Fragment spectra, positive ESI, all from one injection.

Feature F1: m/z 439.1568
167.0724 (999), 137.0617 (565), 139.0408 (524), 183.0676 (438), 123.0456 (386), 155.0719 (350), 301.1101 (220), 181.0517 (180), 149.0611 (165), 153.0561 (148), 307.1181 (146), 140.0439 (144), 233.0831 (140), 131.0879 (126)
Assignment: Unassigned. Retention 121 s.

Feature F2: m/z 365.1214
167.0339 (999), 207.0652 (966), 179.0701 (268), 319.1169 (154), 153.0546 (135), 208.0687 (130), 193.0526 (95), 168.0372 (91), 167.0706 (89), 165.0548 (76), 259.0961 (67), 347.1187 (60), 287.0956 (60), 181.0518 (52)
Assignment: Best ion formula, uncertain: C18H21O8+. Estimated probability 0.63. Retention 122 s.
Peak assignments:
  m/z 319.1169 C17H19O6+
  m/z 259.0961 C15H15O4+
  m/z 207.0652 C11H11O4+
  m/z 179.0701 C10H11O3+
  m/z 167.0706 C9H11O3+
  m/z 167.0339 C8H7O4+
  m/z 165.0548 C9H9O3+
  m/z 153.0546 C8H9O3+

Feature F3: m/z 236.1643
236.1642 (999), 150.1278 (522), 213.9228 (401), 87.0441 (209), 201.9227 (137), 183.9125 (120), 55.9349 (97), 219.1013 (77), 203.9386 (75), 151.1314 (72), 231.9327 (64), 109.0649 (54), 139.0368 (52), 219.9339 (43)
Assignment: The ion is C14H22NO2+. A better scan would help confirm this. Retention 122 s.

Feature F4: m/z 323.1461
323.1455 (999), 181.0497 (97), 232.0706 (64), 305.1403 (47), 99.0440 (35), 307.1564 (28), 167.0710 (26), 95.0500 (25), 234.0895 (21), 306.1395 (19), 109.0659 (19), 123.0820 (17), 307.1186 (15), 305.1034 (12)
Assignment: Best ion formula, uncertain: C15H24NaO6+. Estimated probability 0.63. Retention 122 s.
Peak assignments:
  m/z 323.1455 precursor
  m/z 181.0497 C9H9O4+
  m/z 167.0710 C9H11O3+
  m/z 109.0659 C7H9O+
  m/z 99.0440 C5H7O2+
  m/z 95.0500 C6H7O+

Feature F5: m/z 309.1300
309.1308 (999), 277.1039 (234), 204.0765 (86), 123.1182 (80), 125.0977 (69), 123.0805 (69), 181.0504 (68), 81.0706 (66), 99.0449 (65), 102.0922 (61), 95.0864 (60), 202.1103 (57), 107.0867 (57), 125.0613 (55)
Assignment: Ion C14H22NaO6+, likely [M+Na]+ of C14H22O6; structure open. A better scan would help confirm this. Estimated probability 0.78. Retention 122 s.
Peak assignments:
  m/z 309.1308 precursor
  m/z 277.1039 C13H18NaO5+
  m/z 181.0504 C9H9O4+
  m/z 123.1182 C9H15+
  m/z 123.0805 C8H11O+
  m/z 107.0867 C8H11+
  m/z 99.0449 C5H7O2+
  m/z 95.0864 C7H11+
  m/z 81.0706 C6H9+

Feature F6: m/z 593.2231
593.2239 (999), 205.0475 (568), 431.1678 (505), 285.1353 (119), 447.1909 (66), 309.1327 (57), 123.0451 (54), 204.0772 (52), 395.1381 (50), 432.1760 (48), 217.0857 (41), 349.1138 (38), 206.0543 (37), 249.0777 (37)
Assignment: Best ion formula, uncertain: C27H38NaO13+. A better scan would help confirm this. Estimated probability 0.76. Retention 123 s.
Peak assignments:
  m/z 593.2239 precursor
  m/z 431.1678 C21H28NaO8+
  m/z 349.1138 C14H21O10+
  m/z 285.1353 C14H21O6+
  m/z 249.0777 C13H13O5+
  m/z 217.0857 C13H13O3+
  m/z 123.0451 C7H7O2+

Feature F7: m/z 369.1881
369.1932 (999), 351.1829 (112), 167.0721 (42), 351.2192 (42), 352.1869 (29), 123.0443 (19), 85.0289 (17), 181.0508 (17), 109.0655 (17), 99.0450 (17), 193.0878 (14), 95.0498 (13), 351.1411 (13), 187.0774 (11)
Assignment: Fragments with one fitting formula: 85.0289 C4H5O2+. Retention 123 s.

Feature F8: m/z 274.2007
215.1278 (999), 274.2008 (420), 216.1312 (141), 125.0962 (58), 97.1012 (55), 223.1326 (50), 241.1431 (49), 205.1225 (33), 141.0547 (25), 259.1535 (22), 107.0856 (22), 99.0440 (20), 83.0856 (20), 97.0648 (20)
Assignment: Ion C14H28NO4+, likely [M]+ of C14H28NO4; structure open. Estimated probability 0.82. Retention 123 s.
Possible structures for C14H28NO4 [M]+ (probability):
  0.11 2-(8-carboxyoctanoyloxy)ethyl-trimethylazanium, C[N+](C)(C)CCOC(=O)CCCCCCCC(=O)O (in silico)
  0.89 other
Peak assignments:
  m/z 274.2008 precursor
  m/z 215.1278 C11H19O4+
  m/z 97.1012 C7H13+

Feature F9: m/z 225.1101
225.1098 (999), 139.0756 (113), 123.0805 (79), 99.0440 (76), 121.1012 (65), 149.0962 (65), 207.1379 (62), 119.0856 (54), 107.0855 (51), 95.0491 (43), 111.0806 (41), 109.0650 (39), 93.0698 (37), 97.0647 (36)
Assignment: Fragments with one fitting formula: 121.1012 C9H13+, 119.0856 C9H11+, 107.0855 C8H11+, 93.0698 C7H9+. Retention 123 s.

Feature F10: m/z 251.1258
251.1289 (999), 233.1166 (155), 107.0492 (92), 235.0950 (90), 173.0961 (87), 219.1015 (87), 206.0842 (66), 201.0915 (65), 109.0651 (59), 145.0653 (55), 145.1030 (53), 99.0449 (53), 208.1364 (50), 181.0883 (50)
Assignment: Mass differences fit H2O to 233.1166, CH4O to 219.1015. Retention 123 s.

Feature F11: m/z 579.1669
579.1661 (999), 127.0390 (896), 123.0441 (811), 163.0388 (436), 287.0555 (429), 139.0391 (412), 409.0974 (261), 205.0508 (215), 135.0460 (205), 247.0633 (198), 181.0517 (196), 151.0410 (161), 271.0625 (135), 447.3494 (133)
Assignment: Ion C25H32NaO14+, likely [M+Na]+ of C25H32O14; structure open. Estimated probability 0.78. Retention 124 s.
Peak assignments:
  m/z 579.1661 precursor
  m/z 287.0555 C15H11O6+
  m/z 271.0625 C15H11O5+
  m/z 205.0508 C11H9O4+
  m/z 163.0388 C9H7O3+
  m/z 139.0391 C7H7O3+
  m/z 127.0390 C6H7O3+
  m/z 123.0441 C7H7O2+

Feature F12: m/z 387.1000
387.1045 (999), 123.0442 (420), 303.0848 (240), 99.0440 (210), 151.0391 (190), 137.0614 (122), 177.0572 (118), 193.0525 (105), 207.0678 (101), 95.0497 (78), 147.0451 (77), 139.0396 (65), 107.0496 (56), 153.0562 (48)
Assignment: No annotation. Retention 124 s.

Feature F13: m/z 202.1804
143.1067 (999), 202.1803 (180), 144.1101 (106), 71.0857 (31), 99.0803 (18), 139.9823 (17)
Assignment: Tentatively Hexanoylcholine, CCCCCC(=O)OCC[N+](C)(C)C (C11H24NO2, [M]+). Likely class: Organonitrogen compounds. Estimated probability 0.51. Retention 124 s.
Possible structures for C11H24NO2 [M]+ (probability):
  0.51 Hexanoylcholine, CCCCCC(=O)OCC[N+](C)(C)C
  0.49 other
Peak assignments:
  m/z 202.1803 precursor
  m/z 143.1067 C8H15O2+

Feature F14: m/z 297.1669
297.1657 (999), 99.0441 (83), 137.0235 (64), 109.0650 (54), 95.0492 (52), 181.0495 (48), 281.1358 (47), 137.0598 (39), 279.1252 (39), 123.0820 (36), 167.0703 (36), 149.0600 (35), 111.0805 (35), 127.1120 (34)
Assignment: Best ion formula, uncertain: C14H26NaO5+. Retention 124 s.

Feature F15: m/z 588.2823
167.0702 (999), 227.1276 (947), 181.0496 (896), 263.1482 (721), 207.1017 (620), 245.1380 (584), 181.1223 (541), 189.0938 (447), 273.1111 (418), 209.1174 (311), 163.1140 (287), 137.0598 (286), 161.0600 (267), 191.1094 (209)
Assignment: Best ion formula, uncertain: C24H46NO15+. A better scan would help confirm this. Estimated probability 0.89. Retention 124 s.
Peak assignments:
  m/z 273.1111 C16H17O4+
  m/z 263.1482 C12H23O6+
  m/z 245.1380 C12H21O5+
  m/z 227.1276 C12H19O4+
  m/z 209.1174 C12H17O3+
  m/z 207.1017 C12H15O3+
  m/z 181.1223 C11H17O2+
  m/z 181.0496 C9H9O4+
  m/z 167.0702 C9H11O3+
  m/z 161.0600 C10H9O2+
  m/z 137.0598 C8H9O2+

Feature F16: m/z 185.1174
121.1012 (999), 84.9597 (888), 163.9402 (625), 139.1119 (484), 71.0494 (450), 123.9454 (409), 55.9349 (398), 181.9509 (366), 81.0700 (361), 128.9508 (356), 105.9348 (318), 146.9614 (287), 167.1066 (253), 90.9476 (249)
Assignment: The ion is C10H17O3+. A better scan would help confirm this. Some main peaks are unassigned, so the spectrum may be mixed. Retention 125 s.

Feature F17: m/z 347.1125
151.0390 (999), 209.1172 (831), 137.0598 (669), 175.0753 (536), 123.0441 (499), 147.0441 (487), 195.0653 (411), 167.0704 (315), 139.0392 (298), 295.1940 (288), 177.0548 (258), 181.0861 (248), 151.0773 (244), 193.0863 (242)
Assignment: Ion C18H19O7+, likely [M+H]+ of C18H18O7; structure open. Estimated probability 0.74. Retention 126 s.
Peak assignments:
  m/z 195.0653 C10H11O4+
  m/z 193.0863 C11H13O3+
  m/z 181.0861 C10H13O3+
  m/z 177.0548 C10H9O3+
  m/z 175.0753 C11H11O2+
  m/z 167.0704 C9H11O3+
  m/z 151.0390 C8H7O3+
  m/z 147.0441 C9H7O2+
  m/z 139.0392 C7H7O3+
  m/z 137.0598 C8H9O2+
  m/z 123.0441 C7H7O2+

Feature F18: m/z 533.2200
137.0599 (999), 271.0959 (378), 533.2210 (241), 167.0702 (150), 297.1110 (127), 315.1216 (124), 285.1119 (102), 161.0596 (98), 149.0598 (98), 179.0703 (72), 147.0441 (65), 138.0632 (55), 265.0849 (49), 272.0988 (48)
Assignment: Ion C22H38NaO13+, likely [M+Na]+ of C22H38O13; structure open. Another ion of the same compound would help confirm this. Estimated probability 0.81. Retention 126 s.
Peak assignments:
  m/z 533.2210 precursor
  m/z 179.0703 C10H11O3+
  m/z 167.0702 C9H11O3+
  m/z 161.0596 C10H9O2+
  m/z 149.0598 C9H9O2+
  m/z 147.0441 C9H7O2+
  m/z 137.0599 C8H9O2+

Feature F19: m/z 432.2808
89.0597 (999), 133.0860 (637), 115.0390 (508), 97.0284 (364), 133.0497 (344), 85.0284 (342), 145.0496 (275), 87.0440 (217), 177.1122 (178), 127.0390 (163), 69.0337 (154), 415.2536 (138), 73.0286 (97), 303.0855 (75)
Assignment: Tentatively Nonaethylene glycol, OCCOCCOCCOCCOCCOCCOCCOCCOCCO (C18H38O10, [M+NH4]+). Likely class: Organooxygen compounds. Estimated probability 0.68. Retention 126 s.
Possible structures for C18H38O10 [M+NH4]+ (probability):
  0.68 Nonaethylene glycol, OCCOCCOCCOCCOCCOCCOCCOCCOCCO
  0.32 other
Peak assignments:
  m/z 415.2536 C18H39O10+
  m/z 177.1122 C8H17O4+
  m/z 145.0496 C6H9O4+
  m/z 133.0860 C6H13O3+
  m/z 133.0497 C5H9O4+
  m/z 127.0390 C6H7O3+
  m/z 115.0390 C5H7O3+
  m/z 97.0284 C5H5O2+
  m/z 89.0597 C4H9O2+
  m/z 87.0440 C4H7O2+
  m/z 85.0284 C4H5O2+
  m/z 73.0286 C3H5O2+
  m/z 69.0337 C4H5O+

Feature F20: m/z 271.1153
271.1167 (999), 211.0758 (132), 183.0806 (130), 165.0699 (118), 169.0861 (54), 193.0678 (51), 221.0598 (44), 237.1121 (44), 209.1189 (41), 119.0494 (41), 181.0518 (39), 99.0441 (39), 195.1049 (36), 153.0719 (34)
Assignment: The ion is C11H20NaO6+. Another ion of the same compound would help confirm this. Retention 126 s.

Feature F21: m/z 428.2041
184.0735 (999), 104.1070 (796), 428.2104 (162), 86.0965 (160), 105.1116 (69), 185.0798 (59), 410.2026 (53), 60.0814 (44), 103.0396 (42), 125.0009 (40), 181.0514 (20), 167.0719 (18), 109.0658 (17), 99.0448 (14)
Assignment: Likely the lipid LPC 9:1;O2 (C17H34NO9P, [M+H]+). Estimated probability 0.76. Retention 126 s.
Peak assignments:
  m/z 184.0735 C5H15NO4P+
  m/z 104.1070 C5H14NO+
  m/z 103.0396 C4H7O3+
  m/z 86.0965 C5H12N+
  m/z 60.0814 C3H10N+

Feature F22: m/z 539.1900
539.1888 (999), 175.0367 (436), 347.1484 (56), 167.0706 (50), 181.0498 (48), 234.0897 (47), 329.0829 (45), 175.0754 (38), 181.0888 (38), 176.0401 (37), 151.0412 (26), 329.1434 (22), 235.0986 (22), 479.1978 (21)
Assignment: [M+Na]+ of C27H32O10; a weak lead is COc1cc(C(O)C(CO)Oc2ccc(C(O)C(CO)c3ccc(O)c(OC)c3)cc2OC)ccc1O or something close to it. Another ion of the same compound would help confirm this. Estimated probability 0.51. Retention 127 s.
Peak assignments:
  m/z 539.1888 precursor
  m/z 329.1434 C12H25O10+
  m/z 329.0829 C12H18NaO9+
  m/z 235.0986 C13H15O4+
  m/z 181.0498 C9H9O4+
  m/z 175.0754 C11H11O2+
  m/z 175.0367 C8H8NaO3+
  m/z 167.0706 C9H11O3+

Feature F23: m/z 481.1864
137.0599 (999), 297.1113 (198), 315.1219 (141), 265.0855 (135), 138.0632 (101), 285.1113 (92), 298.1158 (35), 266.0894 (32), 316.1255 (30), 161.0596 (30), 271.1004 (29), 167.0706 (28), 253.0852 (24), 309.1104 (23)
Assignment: Best ion formula, uncertain: C27H29O8+. Estimated probability 0.86. Retention 127 s.
Peak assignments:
  m/z 315.1219 C18H19O5+
  m/z 297.1113 C18H17O4+
  m/z 285.1113 C17H17O4+
  m/z 265.0855 C17H13O3+
  m/z 137.0599 C8H9O2+

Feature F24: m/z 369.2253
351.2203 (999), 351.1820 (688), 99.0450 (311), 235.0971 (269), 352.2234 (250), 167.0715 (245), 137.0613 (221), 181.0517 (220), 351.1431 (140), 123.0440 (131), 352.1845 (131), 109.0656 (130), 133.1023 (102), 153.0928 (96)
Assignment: Unassigned. Retention 127 s.

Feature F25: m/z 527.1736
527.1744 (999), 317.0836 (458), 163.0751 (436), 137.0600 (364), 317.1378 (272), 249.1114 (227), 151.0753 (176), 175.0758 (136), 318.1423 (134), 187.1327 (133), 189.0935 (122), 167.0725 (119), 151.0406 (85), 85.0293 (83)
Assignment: Ion C22H32NaO13+, likely [M+Na]+ of C22H32O13; structure open. A better scan would help confirm this. Estimated probability 0.91. Retention 128 s.
Possible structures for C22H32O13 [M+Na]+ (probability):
  0.16 COc1cc(C=CCO)cc(OC)c1OC1OC(COC2OCC(O)(CO)C2O)C(O)C(O)C1O
  0.84 other
Peak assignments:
  m/z 527.1744 precursor
  m/z 187.1327 C10H19O3+
  m/z 175.0758 C11H11O2+
  m/z 163.0751 C10H11O2+
  m/z 151.0753 C9H11O2+
  m/z 137.0600 C8H9O2+
  m/z 85.0293 C4H5O2+

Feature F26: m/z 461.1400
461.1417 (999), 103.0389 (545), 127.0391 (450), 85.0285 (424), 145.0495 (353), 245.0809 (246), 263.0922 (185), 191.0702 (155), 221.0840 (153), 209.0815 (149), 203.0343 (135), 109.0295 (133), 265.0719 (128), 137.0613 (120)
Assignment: Candidate ion formulas, none certain: C18H25N2O12+ (score 0.23, explains 96%). Fragments with one fitting formula: 103.0389 C4H7O3+, 85.0285 C4H5O2+. Retention 128 s.

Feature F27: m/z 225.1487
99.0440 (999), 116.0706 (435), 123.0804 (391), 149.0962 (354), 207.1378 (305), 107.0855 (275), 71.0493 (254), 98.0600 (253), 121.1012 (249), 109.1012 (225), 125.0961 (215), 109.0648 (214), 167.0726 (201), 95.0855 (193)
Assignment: Ion C13H21O3+, likely [M+H]+ of C13H20O3; structure open. Estimated probability 0.85. Retention 129 s.
Peak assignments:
  m/z 207.1378 C13H19O2+
  m/z 149.0962 C10H13O+
  m/z 123.0804 C8H11O+
  m/z 121.1012 C9H13+
  m/z 109.1012 C8H13+
  m/z 109.0648 C7H9O+
  m/z 107.0855 C8H11+
  m/z 99.0440 C5H7O2+
  m/z 95.0855 C7H11+
  m/z 71.0493 C4H7O+

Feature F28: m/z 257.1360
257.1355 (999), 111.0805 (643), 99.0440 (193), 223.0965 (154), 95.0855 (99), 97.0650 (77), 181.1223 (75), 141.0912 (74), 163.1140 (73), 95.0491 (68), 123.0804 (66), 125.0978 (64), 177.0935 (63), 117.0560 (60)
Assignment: Ion C11H22NaO5+, likely [M+Na]+ of C11H22O5; structure open. Another ion of the same compound would help confirm this. Estimated probability 0.71. Retention 129 s.
Peak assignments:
  m/z 257.1355 precursor
  m/z 181.1223 C11H17O2+
  m/z 141.0912 C8H13O2+
  m/z 123.0804 C8H11O+
  m/z 117.0560 C5H9O3+
  m/z 111.0805 C7H11O+
  m/z 99.0440 C5H7O2+
  m/z 97.0650 C6H9O+
  m/z 95.0855 C7H11+
  m/z 95.0491 C6H7O+

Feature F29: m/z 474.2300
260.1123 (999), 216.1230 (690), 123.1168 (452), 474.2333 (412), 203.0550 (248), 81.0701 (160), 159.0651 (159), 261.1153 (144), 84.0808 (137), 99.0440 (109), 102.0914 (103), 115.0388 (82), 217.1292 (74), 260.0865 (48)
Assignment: Best ion formula, uncertain: C22H36NO10+. Estimated probability 0.70. Retention 130 s.
Peak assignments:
  m/z 474.2333 precursor
  m/z 260.1123 C11H18NO6+
  m/z 216.1230 C10H18NO4+
  m/z 203.0550 C8H11O6+
  m/z 159.0651 C7H11O4+
  m/z 123.1168 C9H15+
  m/z 115.0388 C5H7O3+
  m/z 102.0914 C5H12NO+
  m/z 99.0440 C5H7O2+
  m/z 84.0808 C5H10N+
  m/z 81.0701 C6H9+

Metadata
Organism or sample type: Homo sapiens
Mass spectrometer: Q Exactive
Preparation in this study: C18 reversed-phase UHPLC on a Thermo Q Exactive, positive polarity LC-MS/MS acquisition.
Method: C18 RP-UHPLC, positive mode, Q Exactive
Material: feces
Dataset: ONR HumanStudy
